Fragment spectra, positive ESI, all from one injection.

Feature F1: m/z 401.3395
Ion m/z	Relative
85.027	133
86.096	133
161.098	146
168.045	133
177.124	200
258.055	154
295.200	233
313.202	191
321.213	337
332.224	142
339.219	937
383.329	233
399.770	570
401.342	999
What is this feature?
Neutral losses: H2O to 383.329. Low-mass fragments fit 86.096 C5H12N+. Elutes at 11.4 min.

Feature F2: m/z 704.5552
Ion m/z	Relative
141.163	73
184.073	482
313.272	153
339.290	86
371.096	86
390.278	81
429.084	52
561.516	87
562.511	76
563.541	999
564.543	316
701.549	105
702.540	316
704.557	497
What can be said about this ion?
Ion formula C39H79NO7P+; adduct and structure open. Elutes at 12.6 min.

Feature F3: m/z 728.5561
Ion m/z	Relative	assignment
184.072	999	C5H15NO4P+
279.268	132	C19H35O+
307.300	142
337.274	470
338.250	150
339.287	465	C21H39O3+
587.541	356	C39H71O3+ loss of C2H8NO4P
591.527	109
683.496	110	C39H72O7P+ loss of C2H7N
685.442	252
686.436	204
725.518	190
726.530	260
728.555	547	C41H79NO7P+ (precursor)
Best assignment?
Ion formula probably C41H79NO7P+. Class: Glycerophospholipids. Confidence 0.81. Elutes at 12.6 min.

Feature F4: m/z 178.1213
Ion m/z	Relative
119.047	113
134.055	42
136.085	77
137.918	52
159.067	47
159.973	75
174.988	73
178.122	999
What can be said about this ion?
Ion formula probably C11H16NO+. This scan alone may not settle the call. Elutes at 13.2 min.

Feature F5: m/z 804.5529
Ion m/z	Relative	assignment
86.096	48	C5H12N+
124.998	54	C2H6O4P+
146.981	291
184.072	999	C5H15NO4P+
185.074	48
415.318	29
603.537	68
625.515	175
626.521	71
749.507	215	C43H74O8P+ loss of C3H5N
750.519	56	C46H73NO5P+ loss of 3 H2O
800.624	26
802.589	27
804.551	200	C46H79NO8P+ (precursor)
Best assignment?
C46H79NO8P+; most likely C46H78NO8P as [M+H]+. No structure assigned. Class: Glycerophospholipids. This scan alone may not settle the call. Confidence 0.76. Elutes at 12.4 min.

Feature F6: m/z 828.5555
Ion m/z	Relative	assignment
146.980	42
184.072	999	C5H15NO4P+
185.078	38
252.270	44
264.270	130
628.603	28
629.605	34
646.609	73
649.520	70
808.661	64
809.683	37
825.555	31
826.619	45
828.553	239	C48H79NO8P+ (precursor)
What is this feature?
C48H79NO8P+; most likely C48H78NO8P as [M+H]+. No structure assigned. Class: Glycerophospholipids. Confidence 0.83. Elutes at 12.3 min.

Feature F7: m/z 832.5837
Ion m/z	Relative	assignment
86.097	70	C5H12N+
146.981	169	C2H5NaO4P+
184.073	429
627.532	34
649.521	209
650.520	108
651.525	109
652.540	53
670.622	35
773.515	200
774.509	97
775.521	53
776.529	42
832.584	999	C46H84NNaO8P+ (precursor)
What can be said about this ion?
Ion formula probably C46H84NNaO8P+. Class: Glycerophospholipids. Confidence 0.61. Elutes at 11.6 min.

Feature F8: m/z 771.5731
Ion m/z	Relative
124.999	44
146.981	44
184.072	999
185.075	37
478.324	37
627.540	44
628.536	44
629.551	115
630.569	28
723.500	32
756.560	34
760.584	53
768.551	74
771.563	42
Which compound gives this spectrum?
Ion formula C43H81NO8P+; adduct and structure open. Class: Glycerophospholipids. What was isolated is the M+1 isotope of that ion. Confidence 0.94. Elutes at 11.3 min.

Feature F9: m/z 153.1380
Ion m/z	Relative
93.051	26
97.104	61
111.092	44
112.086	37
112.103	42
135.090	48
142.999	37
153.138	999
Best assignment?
Ion formula probably C9H17N2+. Elutes at 13.0 min.

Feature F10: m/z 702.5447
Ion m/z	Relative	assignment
124.998	75	C2H6O4P+
184.073	999	C5H15NO4P+
250.249	90
262.255	227
263.252	155
313.275	80
339.288	257	C21H39O3+
519.499	108
561.527	92
563.547	120
681.549	151
698.948	119
699.454	71
702.554	474
What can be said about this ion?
Ion formula probably C39H77NO7P+. Confidence 0.75. Elutes at 12.3 min.

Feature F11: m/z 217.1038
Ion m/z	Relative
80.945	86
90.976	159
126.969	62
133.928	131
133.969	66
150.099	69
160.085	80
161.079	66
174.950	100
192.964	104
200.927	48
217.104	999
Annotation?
Likely inorganic or metal-containing ion. This scan alone may not settle the call. Confidence 0.71. Elutes at 13.0 min.

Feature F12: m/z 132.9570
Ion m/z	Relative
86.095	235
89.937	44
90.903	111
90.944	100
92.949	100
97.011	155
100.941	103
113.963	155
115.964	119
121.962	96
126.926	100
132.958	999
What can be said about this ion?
Reads as iron adduct ion (FeC2H5O3+). This scan alone may not settle the call. Confidence 0.95. Elutes at 14.3 min.

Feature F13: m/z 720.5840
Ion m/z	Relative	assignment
124.998	31
184.074	999
264.267	40
274.094	74
577.519	234	C37H69O4+ loss of C3H14NO3P
577.589	35
578.518	139
579.524	108
682.559	42
717.406	32
717.557	37
718.528	97
718.578	89
720.585	442	C40H83NO7P+ (precursor)
Best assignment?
C40H83NO7P+; most likely C40H82NO7P as [M+H]+. No structure assigned. Confidence 0.75. Elutes at 11.3 min.

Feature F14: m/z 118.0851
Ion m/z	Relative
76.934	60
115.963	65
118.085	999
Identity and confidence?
Ion formula probably C5H12NO2+. This scan alone may not settle the call. Elutes at 11.5 min.

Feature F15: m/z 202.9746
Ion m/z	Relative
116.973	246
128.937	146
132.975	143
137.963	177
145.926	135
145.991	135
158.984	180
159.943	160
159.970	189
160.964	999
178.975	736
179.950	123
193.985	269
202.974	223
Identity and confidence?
Neutral losses: C2H2O to 160.964, CO2 to 158.984. Elutes at 13.8 min.

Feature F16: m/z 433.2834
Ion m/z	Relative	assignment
173.084	40
188.106	112	C12H14NO+
202.121	36	C13H16NO+
203.121	63
216.135	204
231.147	98	C14H19N2O+
333.161	35
349.191	35	C22H25N2O2+ loss of C6H12
375.205	97	C24H27N2O2+ loss of C4H10
377.220	61	C24H29N2O2+ loss of C4H8
416.257	44	C28H34NO2+ loss of NH3
417.258	35
418.262	27
433.285	999	C28H37N2O2+ (precursor)
What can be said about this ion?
Ion formula C28H37N2O2+; adduct and structure open. Class: Quinolines and derivatives. Confidence 0.95. Elutes at 11.4 min.

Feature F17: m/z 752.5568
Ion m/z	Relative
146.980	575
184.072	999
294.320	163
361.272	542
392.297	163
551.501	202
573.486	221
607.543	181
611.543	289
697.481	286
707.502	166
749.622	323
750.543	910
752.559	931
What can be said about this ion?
Ion formula probably C43H79NO7P+. Elutes at 12.2 min.

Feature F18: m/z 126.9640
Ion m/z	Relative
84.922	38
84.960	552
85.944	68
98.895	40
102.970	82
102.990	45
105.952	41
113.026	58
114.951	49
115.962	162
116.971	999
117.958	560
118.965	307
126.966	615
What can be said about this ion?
Likely inorganic or metal-containing ion. Confidence 0.80. Elutes at 13.3 min.

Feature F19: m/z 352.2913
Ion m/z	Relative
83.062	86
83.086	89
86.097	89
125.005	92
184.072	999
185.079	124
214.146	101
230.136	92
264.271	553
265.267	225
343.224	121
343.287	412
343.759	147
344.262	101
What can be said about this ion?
Low-mass fragments fit 86.097 C5H12N+, 83.086 C6H11+. Elutes at 13.2 min.

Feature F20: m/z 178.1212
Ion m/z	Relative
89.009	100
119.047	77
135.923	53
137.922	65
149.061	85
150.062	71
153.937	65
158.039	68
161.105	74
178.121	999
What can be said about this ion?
Ion formula probably C11H16NO+. This scan alone may not settle the call. Elutes at 12.3 min.

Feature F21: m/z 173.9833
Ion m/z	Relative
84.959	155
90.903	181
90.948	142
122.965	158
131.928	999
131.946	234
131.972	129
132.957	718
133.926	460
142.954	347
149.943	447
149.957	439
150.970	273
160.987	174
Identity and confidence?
Likely inorganic or metal-containing ion. Confidence 0.80. Elutes at 13.5 min.

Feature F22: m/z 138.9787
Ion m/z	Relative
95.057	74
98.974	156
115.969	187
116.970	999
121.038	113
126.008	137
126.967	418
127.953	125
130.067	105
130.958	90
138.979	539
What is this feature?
Likely inorganic or metal-containing ion. Confidence 0.80. Elutes at 13.3 min.

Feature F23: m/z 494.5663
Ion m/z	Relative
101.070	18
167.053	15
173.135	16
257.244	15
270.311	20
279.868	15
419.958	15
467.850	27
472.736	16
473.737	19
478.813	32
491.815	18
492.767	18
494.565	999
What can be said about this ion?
Ion formula probably C34H72N+. This scan alone may not settle the call. Elutes at 12.0 min.

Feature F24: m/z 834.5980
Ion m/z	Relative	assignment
86.096	100	C5H12N+
124.998	102	C2H6O4P+
146.982	355
184.072	657	C5H15NO4P+
207.993	84
647.478	86	C39H68O5P+ loss of C9H17NO3
651.531	354
652.541	193
775.529	156
776.533	102
830.560	252
831.562	106
832.582	124
834.596	999	C48H85NO8P+ (precursor)
What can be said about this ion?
Likely the lipid PC 40:6 (C48H84NO8P, [M+H]+). This scan alone may not settle the call. Confidence 0.90. Elutes at 13.1 min.

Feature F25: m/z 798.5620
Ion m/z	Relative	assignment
125.000	65	C2H6O4P+
146.980	61
162.953	46
184.073	999	C5H15NO4P+
185.077	67
653.557	106	C40H78O4P+ loss of C4H3NO5
740.473	44
780.554	112	C44H79NO8P+ loss of H2O
781.567	52
782.558	52
795.583	61
796.537	101
796.587	149
798.562	201	C44H81NO9P+ (precursor)
What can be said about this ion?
C44H81NO9P+; most likely C44H80NO9P as [M+H]+. No structure assigned. Confidence 0.82. Elutes at 11.7 min.

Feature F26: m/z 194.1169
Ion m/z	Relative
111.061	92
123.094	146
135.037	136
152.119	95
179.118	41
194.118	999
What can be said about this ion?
Ion formula probably C11H16NO2+. Elutes at 12.3 min.

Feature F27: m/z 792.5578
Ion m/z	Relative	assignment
146.982	73
164.007	86
184.072	999	C5H15NO4P+
185.075	232
186.077	61
604.543	78
605.547	162	C39H73O4+ loss of C6H6NO4P
606.553	67
655.563	378	C43H75O4+ loss of C2H4NO4P
656.566	82
788.610	209
789.620	141
790.556	101
792.555	211	C45H79NO8P+ (precursor)
Which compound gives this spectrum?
Ion formula probably C45H79NO8P+. Elutes at 13.0 min.

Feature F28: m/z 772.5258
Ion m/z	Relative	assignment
184.071	999	C5H15NO4P+
185.073	154
385.274	756
386.275	182
388.259	256
627.531	122	C41H71O4+ loss of C4H4NO3P
629.545	358	C41H73O4+ loss of C4H2NO3P
630.555	207
631.513	161
631.554	246
768.574	161
769.596	160
770.580	213
772.528	686	C45H75NO7P+ (precursor)
Identity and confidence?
Ion formula probably C45H75NO7P+. Class: Glycerophospholipids. Confidence 0.82. Elutes at 12.8 min.

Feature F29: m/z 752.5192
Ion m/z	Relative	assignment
123.114	80
146.980	461
184.071	493	C5H15NO4P+
361.271	74	C23H37O3+
547.467	91	C35H63O4+
551.501	83	C35H67O4+
552.519	74
569.451	144
573.495	95
693.451	216
697.473	158	C39H70O8P+ loss of C3H5N
748.605	68
749.543	79
752.516	999	C42H75NO8P+ (precursor)
Best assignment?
Likely the lipid PC 34:5 (C42H74NO8P, [M+H]+). Confidence 0.77. Elutes at 13.1 min.

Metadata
Organism or sample type: Mus musculus
Instrument: maXis
Run details: health: autism spectrum disorder model
Study: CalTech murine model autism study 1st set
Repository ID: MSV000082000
